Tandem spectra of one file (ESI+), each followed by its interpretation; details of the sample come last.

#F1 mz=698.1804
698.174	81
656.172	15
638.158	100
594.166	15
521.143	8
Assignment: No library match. No formula scored well. Precursor loses C2H2O to 656.172, C2H4O2 to 638.158. Elutes at 8.0 min.

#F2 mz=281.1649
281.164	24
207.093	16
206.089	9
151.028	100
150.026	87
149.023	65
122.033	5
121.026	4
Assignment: Best ion formula, uncertain: C16H23O4+. The selected precursor is its M+2 isotope peak. Elutes at 8.0 min.

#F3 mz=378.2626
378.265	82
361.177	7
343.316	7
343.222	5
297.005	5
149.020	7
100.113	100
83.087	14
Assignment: Likely formula C22H35NO4 ([M+H]+, ion C22H36NO4+). A better scan would help confirm this. Confidence 0.77. Elutes at 8.0 min.
Fragment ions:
100.113: C6H14N+
378.265: precursor

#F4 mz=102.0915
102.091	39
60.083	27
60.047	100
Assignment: Best ion formula, uncertain: C5H12NO+. Elutes at 8.1 min.

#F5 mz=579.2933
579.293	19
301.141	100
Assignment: Best ion formula, uncertain: C32H44NaO8+. Confidence 0.84. Elutes at 8.2 min.

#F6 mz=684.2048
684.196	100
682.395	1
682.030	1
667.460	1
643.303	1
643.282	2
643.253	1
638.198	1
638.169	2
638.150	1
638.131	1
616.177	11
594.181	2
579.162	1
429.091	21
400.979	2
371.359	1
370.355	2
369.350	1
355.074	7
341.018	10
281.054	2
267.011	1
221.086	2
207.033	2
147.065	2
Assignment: Likely siloxane background ion. A better scan would help confirm this. Confidence 0.93. Elutes at 8.2 min.

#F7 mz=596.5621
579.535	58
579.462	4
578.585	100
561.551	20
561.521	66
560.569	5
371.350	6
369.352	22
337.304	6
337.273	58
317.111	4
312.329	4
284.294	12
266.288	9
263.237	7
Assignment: Ion formula C37H74NO4+; adduct and structure open. Elutes at 8.2 min.

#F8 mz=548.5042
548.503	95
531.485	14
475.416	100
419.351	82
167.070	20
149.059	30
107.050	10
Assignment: Likely Irganox 1076, CCCCCCCCCCCCCCCCCCOC(=O)CCc1cc(C(C)(C)C)c(O)c(C(C)(C)C)c1 or a close isomer (C35H62O3, [M+NH4]+). Confidence 0.77. Elutes at 8.3 min.
Fragment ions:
107.050: C7H7O+
149.059: C9H9O2+
167.070: C9H11O3+
419.351: C27H47O3+
475.416: C31H55O3+
548.503: precursor
Ranked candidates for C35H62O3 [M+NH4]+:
Irganox 1076, CCCCCCCCCCCCCCCCCCOC(=O)CCc1cc(C(C)(C)C)c(O)c(C(C)(C)C)c1 0.77
octadecyl 3-(2,3-ditert-butyl-4-hydroxyphenyl)propanoate, CCCCCCCCCCCCCCCCCCOC(=O)CCc1ccc(O)c(C(C)(C)C)c1C(C)(C)C 0.03
none of these 0.20

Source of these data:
Organism: Mus musculus
Strain: C57BL/6
Material: plasma
Treatment: high-fat diet
Time: 16 weeks of age
Data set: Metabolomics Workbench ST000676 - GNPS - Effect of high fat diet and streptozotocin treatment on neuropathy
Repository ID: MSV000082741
